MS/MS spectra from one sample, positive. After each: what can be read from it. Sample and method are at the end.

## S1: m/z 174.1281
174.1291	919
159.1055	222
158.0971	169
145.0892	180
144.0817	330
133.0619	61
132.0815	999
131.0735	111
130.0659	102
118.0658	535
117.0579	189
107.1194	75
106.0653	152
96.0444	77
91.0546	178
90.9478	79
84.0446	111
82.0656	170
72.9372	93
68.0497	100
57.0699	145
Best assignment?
Mass differences fit C3H6 to 132.0815, C4H8 to 118.0658, C5H8 to 106.0653. By mass alone: 106.0653 C7H8N+, 68.0497 C4H6N+. Retention 37 s.

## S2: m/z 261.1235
261.1257	47	C14H17N2O3+ precursor
218.9858	60
190.9899	63
170.0700	32
155.0826	73
154.0747	42
136.0765	296	C8H10NO+ (loss of C6H7NO2)
131.0494	33
120.0814	999	C8H10N+ (loss of C6H7NO3)
114.0556	145	C5H8NO2+ (loss of C9H9NO)
107.0496	189	C7H7O+ (loss of C7H10N2O2)
98.0605	107	C5H8NO+ (loss of C9H9NO2)
86.0603	353	C4H8NO+ (loss of C10H9NO2)
84.9599	40
70.0653	418	C4H8N+ (loss of C10H9NO3)
68.0497	220	C4H6N+ (loss of C10H11NO3)
Identity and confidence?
Ion C14H17N2O3+, likely [M+H]+ of C14H16N2O3; structure open. Likely class: Carboxylic acids and derivatives. This scan alone may not settle the call. Retention 41 s.
Chance of each structure for C14H16N2O3 [M+H]+: cyclo(Phe-4-Hyp), O=C1C(Cc2ccccc2)N=C(O)C2CC(O)CN12 (0.17); cyclo(-L-Phe-D-6-Hyp), O=C1C(Cc2ccccc2)N=C(O)C2(O)CCCN12 (0.08); cyclo(tyrosyl-prolyl), O=C1NC(Cc2ccc(O)cc2)C(=O)N2CCCC12 (0.05); none of these (0.70)

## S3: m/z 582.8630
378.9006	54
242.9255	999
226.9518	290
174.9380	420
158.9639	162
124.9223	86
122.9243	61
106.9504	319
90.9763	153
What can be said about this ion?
Likely inorganic or metal-containing ion. Retention 45 s.

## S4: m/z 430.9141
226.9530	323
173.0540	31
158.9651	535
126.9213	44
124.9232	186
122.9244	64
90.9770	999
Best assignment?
Reads as salt cluster ion (C6H6O12Na7+). Retention 46 s.

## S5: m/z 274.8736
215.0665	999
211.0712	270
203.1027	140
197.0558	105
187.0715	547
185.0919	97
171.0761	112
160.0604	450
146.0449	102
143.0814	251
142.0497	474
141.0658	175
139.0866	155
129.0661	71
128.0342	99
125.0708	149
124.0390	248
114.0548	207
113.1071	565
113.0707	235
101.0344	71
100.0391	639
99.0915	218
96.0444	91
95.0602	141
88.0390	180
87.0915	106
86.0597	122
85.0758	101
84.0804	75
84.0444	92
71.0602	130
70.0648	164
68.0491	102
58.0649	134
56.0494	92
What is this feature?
By mass alone: 71.0602 C3H7N2+, 70.0648 C4H8N+, 68.0491 C4H6N+, 58.0649 C3H8N+, 56.0494 C3H6N+. Retention 47 s.

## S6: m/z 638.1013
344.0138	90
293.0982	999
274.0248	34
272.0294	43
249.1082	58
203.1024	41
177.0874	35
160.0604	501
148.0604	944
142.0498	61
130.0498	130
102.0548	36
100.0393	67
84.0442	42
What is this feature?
By mass alone: 160.0604 C6H10NO4+, 148.0604 C5H10NO4+, 142.0498 C6H8NO3+, 130.0498 C5H8NO3+, 100.0393 C4H6NO2+. Retention 48 s.

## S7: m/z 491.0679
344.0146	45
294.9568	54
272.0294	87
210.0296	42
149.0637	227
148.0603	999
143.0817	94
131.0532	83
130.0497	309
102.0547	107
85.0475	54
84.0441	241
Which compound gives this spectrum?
By mass alone: 148.0603 C5H10NO4+, 143.0817 C6H11N2O2+, 130.0497 C5H8NO3+, 102.0547 C4H8NO2+, 84.0441 C4H6NO+. Retention 49 s.

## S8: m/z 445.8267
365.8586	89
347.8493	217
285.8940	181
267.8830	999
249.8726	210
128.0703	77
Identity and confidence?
Likely inorganic or metal-containing ion. Retention 51 s.

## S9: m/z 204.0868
158.0813	62	C7H12NO3+ (loss of CH2O2)
140.0706	831	C7H10NO2+ (loss of CH2O2 + H2O)
138.0550	93	C7H8NO2+ (loss of CH6O3)
135.0998	85
134.0964	119
126.0548	98	C6H8NO2+ (loss of C2H6O3)
124.0864	32
119.0729	44
114.0547	64	C5H8NO2+ (loss of C3H6O3)
112.0755	999	C6H10NO+ (loss of C2H4O4)
98.0599	91	C5H8NO+ (loss of C3H6O4)
96.0636	31
96.0443	54	C5H6NO+ (loss of C3H8O4)
95.0602	80
94.0650	101	C6H8N+ (loss of C2H6O5)
87.0437	32
85.0840	125
85.0475	75
85.0282	150	C4H5O2+ (loss of C4H9NO3)
84.0806	191	C5H10N+ (loss of C3H4O5)
84.0442	486	C4H6NO+ (loss of C4H8O4)
83.0601	38
82.0649	30
75.0632	51
74.0598	206	C3H8NO+ (loss of C5H6O4)
70.0648	68	C4H8N+ (loss of C4H6O5)
69.0332	32
68.0493	158	C4H6N+ (loss of C4H8O5)
60.0442	64	C2H6NO+ (loss of C6H8O4)
57.0527	33
57.0334	64	C3H5O+ (loss of C5H9NO4)
56.0493	117	C3H6N+ (loss of C5H8O5)
What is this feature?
Composition C8H14NO5+; not identified further. This scan alone may not settle the call. Retention 51 s.

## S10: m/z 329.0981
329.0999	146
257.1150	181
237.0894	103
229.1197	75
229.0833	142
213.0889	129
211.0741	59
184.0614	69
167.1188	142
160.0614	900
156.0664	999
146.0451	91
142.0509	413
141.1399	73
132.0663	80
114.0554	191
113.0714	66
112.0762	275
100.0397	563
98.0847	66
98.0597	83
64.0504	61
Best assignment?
By mass alone: 160.0614 C7H6N5+, 98.0597 C5H8NO+. Retention 71 s.

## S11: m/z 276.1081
144.0664	195
138.0557	999	C7H8NO2+ (loss of C4H10O5)
126.0556	330	C6H8NO2+ (loss of C5H10O5)
109.0289	59	C6H5O2+ (loss of C5H13NO5)
98.0605	120	C5H8NO+ (loss of C6H10O6)
97.0289	47	C5H5O2+ (loss of C6H13NO5)
96.0448	164	C5H6NO+ (loss of C6H12O6)
84.0447	378	C4H6NO+ (loss of C7H12O6)
81.0337	41	C5H5O+ (loss of C6H13NO6)
Which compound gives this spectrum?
Composition C11H18NO7+; not identified further. Likely class: Organooxygen compounds. Retention 72 s.
Chance of each structure: N-Acetylmuramic Acid, CC(=O)NC1C(O)OC(CO)C(O)C1OC(C)C(=O)O as [M+H-H2O]+ (0.34); CC(O)=NC1C2OCC(O2)C(O)C1OC(C)C(=O)O as [M+H]+ (0.30); none of these (0.36)

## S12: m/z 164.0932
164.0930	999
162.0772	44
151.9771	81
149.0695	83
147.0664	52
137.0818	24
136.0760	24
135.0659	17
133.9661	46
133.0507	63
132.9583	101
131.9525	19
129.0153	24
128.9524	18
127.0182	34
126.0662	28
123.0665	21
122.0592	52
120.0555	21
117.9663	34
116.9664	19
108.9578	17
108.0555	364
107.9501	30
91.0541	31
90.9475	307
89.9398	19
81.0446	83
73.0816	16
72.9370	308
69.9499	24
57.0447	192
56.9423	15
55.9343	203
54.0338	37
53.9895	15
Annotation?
Composition C7H10N5+; not identified further. This scan alone may not settle the call. Retention 75 s.

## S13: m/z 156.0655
156.0652	47	C7H10NO3+ precursor
132.9580	127
128.0704	94	C6H10NO2+ (loss of CO)
114.9663	34
114.0548	195	C5H8NO2+ (loss of C2H2O)
113.9636	89
104.9631	47
91.9479	42
90.9474	264
86.0598	999	C4H8NO+ (loss of C3H2O2)
84.0441	55	C4H6NO+ (loss of C3H4O2)
82.0649	96	C5H8N+ (loss of C2H2O3)
81.0445	55
73.9373	112
72.9369	445
72.0441	61	C3H6NO+ (loss of C4H4O2)
71.0681	69
70.0648	86	C4H8N+ (loss of C3H2O3)
68.0492	224	C4H6N+ (loss of C3H4O3)
56.9420	72
What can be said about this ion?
Composition C7H10NO3+; not identified further. This scan alone may not settle the call. Retention 76 s.
Chance of each structure for C7H11NO4 [M+H-H2O]+: Oxaceprol, CC(=O)N1CC(O)CC1C(=O)O (0.30); none of these (0.70)

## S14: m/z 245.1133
214.9405	41
196.9286	36
188.9250	66
181.0968	62	C9H13N2O2+ (loss of CH2O2 + H2O)
172.1121	57
170.9141	144
164.9847	31
154.0734	220	C7H10N2O2+•
140.0706	121	C7H10NO2+ (loss of C3H7NO3)
130.0496	182	C5H8NO3+ (loss of C5H9NO2)
125.0702	32
120.0806	884	C8H10N+ (loss of C2H7NO5)
112.0761	37
98.0597	239	C5H8NO+ (loss of C5H9NO4)
89.0839	31
84.0440	122	C4H6NO+ (loss of C6H11NO4)
74.0597	118	C3H8NO+ (loss of C7H9NO4)
70.0648	999	C4H8N+ (loss of C6H9NO5)
What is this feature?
Composition C10H17N2O5+; not identified further. Likely class: Carboxylic acids and derivatives. This scan alone may not settle the call. Retention 76 s.

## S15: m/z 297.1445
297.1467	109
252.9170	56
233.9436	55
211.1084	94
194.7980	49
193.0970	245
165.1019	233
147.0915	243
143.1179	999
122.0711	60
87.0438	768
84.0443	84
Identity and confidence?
Mass differences fit C5H8O4 to 165.1019. Candidate ion formulas, none certain: C14H21N2O5+, score 0.72. If right, neutral C14H20N2O5, [M+H]+. Assuming C14H21N2O5+: fragments: 211.1084 C10H15N2O3+, 193.0970 C10H13N2O2+, 165.1019 C9H13N2O+, 147.0915 C9H11N2+, 143.1179 C7H15N2O+, 87.0438 C4H7O2+, 84.0443 C4H6NO+. Retention 80 s.

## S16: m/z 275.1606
170.0809	35
143.1178	76	C7H15N2O+ (loss of C5H8O4)
128.0340	999	C5H6NO3+ (loss of C7H17NO2)
84.0441	142	C4H6NO+ (loss of C8H17NO4)
60.0806	428	C3H10N+
Identity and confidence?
Best ion formula, uncertain: C12H23N2O5+. Retention 89 s.

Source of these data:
Source: Amycolatopsis japonicum
Mass spectrometer: Orbitrap ID-X
Preparation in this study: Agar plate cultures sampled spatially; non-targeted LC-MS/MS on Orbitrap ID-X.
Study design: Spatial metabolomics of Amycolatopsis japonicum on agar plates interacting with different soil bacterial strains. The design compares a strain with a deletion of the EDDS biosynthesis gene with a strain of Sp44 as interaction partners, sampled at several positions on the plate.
Setting: agar plate
Project: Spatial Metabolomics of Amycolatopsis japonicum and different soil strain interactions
